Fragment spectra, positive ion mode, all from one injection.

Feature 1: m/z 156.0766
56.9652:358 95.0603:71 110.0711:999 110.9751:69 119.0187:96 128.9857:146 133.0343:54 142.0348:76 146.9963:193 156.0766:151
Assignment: Tentatively histidine, NC(Cc1c[nH]cn1)C(=O)O (C6H9N3O2, [M+H]+). RT = 21 s.
Ranked candidates for C6H9N3O2 [M+H]+: histidine, NC(Cc1c[nH]cn1)C(=O)O, p=0.58; Cc1ncc(N)n1CC(=O)O (in silico), p=0.07; 3-Imidazolyl-alanine, NC(Cc1ncc[nH]1)C(=O)O, p=0.04; not listed, p=0.31

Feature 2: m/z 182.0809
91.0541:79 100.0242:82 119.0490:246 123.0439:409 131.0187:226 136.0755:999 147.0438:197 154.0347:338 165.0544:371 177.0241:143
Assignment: Assigned ions: 136.0755 C8H10NO+, 123.0439 C7H7O2+. [M+H]+ of C9H11NO3, probably Tyrosine, NC(Cc1ccc(O)cc1)C(=O)O. RT = 21 s.
Ranked candidates for C9H11NO3 [M+H]+: Tyrosine, NC(Cc1ccc(O)cc1)C(=O)O, p=0.81; not listed, p=0.19

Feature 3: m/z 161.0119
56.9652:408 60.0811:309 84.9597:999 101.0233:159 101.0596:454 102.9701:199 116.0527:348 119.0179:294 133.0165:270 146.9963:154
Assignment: Neutral losses: CO to 133.0165. RT = 21 s

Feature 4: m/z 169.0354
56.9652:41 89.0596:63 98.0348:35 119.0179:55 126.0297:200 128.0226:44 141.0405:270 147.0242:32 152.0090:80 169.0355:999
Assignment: Main product ions: 141.0405 C4H5N4O2+, 126.0297 C4H4N3O2+, 98.0348 C3H4N3O+. Tentatively Uric acid, O=c1[nH]c(=O)c2[nH]c(O)nc2[nH]1 (C5H4N4O3, [M+H]+). RT = 22 s.
Ranked candidates for C5H4N4O3 [M+H]+: Uric acid, O=c1[nH]c(=O)c2[nH]c(O)nc2[nH]1, p=0.58; 2,4-dihydro-1H-pyrazolo[4,3-d]pyrimidine-3,5,7-trione, O=c1[nH]c(=O)c2[nH][nH]c(=O)c2[nH]1, p=0.04; not listed, p=0.38

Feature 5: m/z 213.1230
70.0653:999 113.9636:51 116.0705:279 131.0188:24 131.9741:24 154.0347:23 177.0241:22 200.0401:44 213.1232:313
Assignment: Likely Pro-Pro, O=C(O)C1CCCN1C(=O)C1CCCN1 or a close isomer (C10H16N2O3, [M+H]+). RT = 22 s.
Ranked candidates for C10H16N2O3 [M+H]+: Pro-Pro, O=C(O)C1CCCN1C(=O)C1CCCN1, p=0.73; not listed, p=0.27

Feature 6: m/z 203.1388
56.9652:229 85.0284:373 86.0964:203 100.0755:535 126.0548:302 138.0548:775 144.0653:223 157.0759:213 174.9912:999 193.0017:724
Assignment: Best ion formula, uncertain: C9H19N2O3+. Some main peaks are unassigned, so the spectrum may be mixed. RT = 22 s

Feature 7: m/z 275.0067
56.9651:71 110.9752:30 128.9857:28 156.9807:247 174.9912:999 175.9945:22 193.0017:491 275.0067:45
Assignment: Reads as metal adduct ion. RT = 22 s

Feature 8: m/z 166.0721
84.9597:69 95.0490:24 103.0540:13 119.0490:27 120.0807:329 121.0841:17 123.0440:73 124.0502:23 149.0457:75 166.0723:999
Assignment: Best ion formula, uncertain: C6H8N5O+. RT = 22 s

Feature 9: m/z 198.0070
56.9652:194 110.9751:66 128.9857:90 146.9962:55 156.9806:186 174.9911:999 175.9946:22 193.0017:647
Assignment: Probably not a sample metabolite as such: calcium adduct ion, CaC6H8NO4+. RT = 23 s

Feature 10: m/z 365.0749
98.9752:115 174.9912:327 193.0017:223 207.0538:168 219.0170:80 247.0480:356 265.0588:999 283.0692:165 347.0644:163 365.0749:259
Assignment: Reads as metal adduct ion. RT = 23 s

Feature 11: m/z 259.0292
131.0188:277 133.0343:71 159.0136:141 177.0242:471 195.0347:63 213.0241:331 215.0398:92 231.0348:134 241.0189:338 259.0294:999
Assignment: Ranked ion formulas (unconfirmed): C10H12ClN2O2S+ (61% of fragment height); C9H12N2O3PS+ (63% of fragment height). The first would be C10H11ClN2O2S as [M+H]+. Under C10H12ClN2O2S+: peaks explained: 241.0189 C10H10ClN2OS+, 213.0241 C9H10ClN2S+, 177.0242 C6H10ClN2S+. Neutral losses: H2O to 241.0189, CO to 231.0348, CO2 to 215.0398, CH2O2 to 213.0241. RT = 23 s

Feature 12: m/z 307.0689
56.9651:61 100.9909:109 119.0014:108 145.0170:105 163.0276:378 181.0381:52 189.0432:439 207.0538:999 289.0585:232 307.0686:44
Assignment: Reads as metal adduct ion. RT = 23 s

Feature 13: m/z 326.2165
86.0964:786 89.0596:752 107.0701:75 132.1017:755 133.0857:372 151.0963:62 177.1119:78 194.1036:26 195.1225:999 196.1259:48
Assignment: Best ion formula, uncertain: C14H32NO7+. Another ion of the same compound would help confirm this. RT = 23 s

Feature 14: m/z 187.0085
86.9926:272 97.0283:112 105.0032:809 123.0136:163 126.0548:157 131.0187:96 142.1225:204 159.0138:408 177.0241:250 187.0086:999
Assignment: Neutral losses: CO to 159.0138. RT = 24 s

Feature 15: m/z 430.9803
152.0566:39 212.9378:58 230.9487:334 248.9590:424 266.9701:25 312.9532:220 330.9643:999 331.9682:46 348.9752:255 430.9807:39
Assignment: Reads as inorganic or metal-containing ion. RT = 24 s

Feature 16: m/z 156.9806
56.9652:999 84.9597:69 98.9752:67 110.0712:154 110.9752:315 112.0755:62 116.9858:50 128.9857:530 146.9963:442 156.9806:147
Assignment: Neutral losses: CO to 128.9857, CH2O2 to 110.9752. RT = 24 s

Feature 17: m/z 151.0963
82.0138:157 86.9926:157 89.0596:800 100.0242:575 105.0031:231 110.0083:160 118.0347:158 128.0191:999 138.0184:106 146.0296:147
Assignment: The ion is C6H15O4+. Some main peaks are unassigned, so the spectrum may be mixed. RT = 24 s

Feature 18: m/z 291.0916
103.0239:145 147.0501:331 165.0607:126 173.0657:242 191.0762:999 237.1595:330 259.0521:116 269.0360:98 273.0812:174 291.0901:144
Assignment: Neutral losses: H2O to 273.0812. RT = 25 s

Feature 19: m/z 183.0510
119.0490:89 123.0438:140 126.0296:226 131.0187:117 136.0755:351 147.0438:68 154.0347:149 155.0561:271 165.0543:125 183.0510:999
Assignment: Fragment formulas: 155.0561 C5H7N4O2+, 126.0296 C4H4N3O2+. C6H7N4O3+; most likely C6H6N4O3 as [M+H]+. No structure assigned. RT = 25 s

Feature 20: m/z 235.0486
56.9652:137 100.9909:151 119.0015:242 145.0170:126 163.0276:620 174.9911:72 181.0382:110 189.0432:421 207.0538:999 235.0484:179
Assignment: Reads as metal adduct ion. RT = 25 s

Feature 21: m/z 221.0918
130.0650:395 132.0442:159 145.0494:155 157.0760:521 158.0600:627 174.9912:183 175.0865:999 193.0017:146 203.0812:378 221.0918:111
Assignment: Tentatively Oxindolylalanine, NC(CC1C(=O)Nc2ccccc21)C(=O)O (C11H12N2O3, [M+H]+). RT = 25 s.
Ranked candidates for C11H12N2O3 [M+H]+: Oxindolylalanine, NC(CC1C(=O)Nc2ccccc21)C(=O)O, p=0.60; O=C(O)C1CC2c3ccccc3NOC2N1, p=0.04; 2-(3-amino-2-oxo-3,4-dihydro-1H-quinolin-4-yl)acetic acid, NC1C(=O)Nc2ccccc2C1CC(=O)O, p=0.04; O=C(O)C1CC2(O)c3ccccc3NC2N1, p=0.03; not listed, p=0.29

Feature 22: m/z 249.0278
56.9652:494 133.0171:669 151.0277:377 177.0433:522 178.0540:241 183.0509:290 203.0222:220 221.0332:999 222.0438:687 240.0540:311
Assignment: Probably not a sample metabolite as such: calcium adduct ion, CaC8H12NO4Na+. RT = 26 s

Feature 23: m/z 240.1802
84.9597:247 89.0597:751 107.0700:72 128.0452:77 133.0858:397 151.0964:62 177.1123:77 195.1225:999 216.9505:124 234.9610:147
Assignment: [M+NH4]+ of C10H22O5, probably 3,6,9,12-Tetraoxatetradecan-1-ol, CCOCCOCCOCCOCCO. RT = 26 s.
Ranked candidates for C10H22O5 [M+NH4]+: 3,6,9,12-Tetraoxatetradecan-1-ol, CCOCCOCCOCCOCCO, p=0.70; not listed, p=0.30

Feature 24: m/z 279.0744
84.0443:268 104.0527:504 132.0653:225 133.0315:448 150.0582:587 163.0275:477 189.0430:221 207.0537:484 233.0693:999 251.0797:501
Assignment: Neutral losses: CO to 251.0797, CH2O2 to 233.0693. Fragments with one fitting formula: 132.0653 C5H10NO3+, 84.0443 C4H6NO+. RT = 27 s

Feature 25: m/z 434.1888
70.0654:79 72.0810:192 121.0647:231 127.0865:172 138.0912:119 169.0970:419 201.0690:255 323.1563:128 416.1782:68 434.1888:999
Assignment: C17H32N5O4S2+; most likely C17H31N5O4S2 as [M+H]+. No structure assigned. RT = 27 s

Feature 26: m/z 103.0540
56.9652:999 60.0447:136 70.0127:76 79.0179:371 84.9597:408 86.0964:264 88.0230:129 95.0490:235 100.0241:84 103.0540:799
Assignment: No annotation. RT = 27 s

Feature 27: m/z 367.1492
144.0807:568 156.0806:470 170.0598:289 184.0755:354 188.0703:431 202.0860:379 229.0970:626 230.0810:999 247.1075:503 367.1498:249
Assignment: Ranked ion formulas (unconfirmed): C17H23N2O7+ (97% of fragment height). The first would be C17H22N2O7 as [M+H]+. Fragments with one fitting formula: 156.0806 C11H10N+, 144.0807 C10H10N+. RT = 27 s

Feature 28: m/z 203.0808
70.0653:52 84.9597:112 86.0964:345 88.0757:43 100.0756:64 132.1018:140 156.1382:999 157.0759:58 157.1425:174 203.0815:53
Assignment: Fragments with one fitting formula: 157.0759 C10H9N2+, 100.0756 C5H10NO+, 70.0653 C4H8N+. RT = 28 s

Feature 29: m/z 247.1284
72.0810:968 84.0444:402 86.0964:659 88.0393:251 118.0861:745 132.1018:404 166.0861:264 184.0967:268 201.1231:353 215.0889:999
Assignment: C10H19N2O5+; most likely C10H18N2O5 as [M+H]+. No structure assigned. RT = 28 s.
Ranked candidates for C10H18N2O5 [M+H]+: gamma-glutamylvaline, CC(C)C(NC(=O)CCC(N)C(=O)O)C(=O)O, p=0.34; 2-amino-5-[[(1S)-1-carboxybutyl]amino]-5-oxopentanoic acid, CCCC(NC(=O)CCC(N)C(=O)O)C(=O)O, p=0.10; H-glu-val-oh, CC(C)C(NC(=O)C(N)CCC(=O)O)C(=O)O, p=0.03; not listed, p=0.53

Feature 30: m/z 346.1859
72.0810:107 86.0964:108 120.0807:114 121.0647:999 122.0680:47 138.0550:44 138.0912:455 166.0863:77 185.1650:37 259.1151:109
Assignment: Fragments with one fitting formula: 138.0912 C8H12NO+, 121.0647 C8H9O+, 120.0807 C8H10N+. RT = 28 s

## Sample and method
Species: Homo sapiens
Acquired on: Q Exactive
Study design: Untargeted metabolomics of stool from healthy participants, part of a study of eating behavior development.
Clinical group: healthy
Extract: ethanol-water (9:1)
Method: C18 RP-UHPLC, Q Exactive, positive mode
Material: stool
Project: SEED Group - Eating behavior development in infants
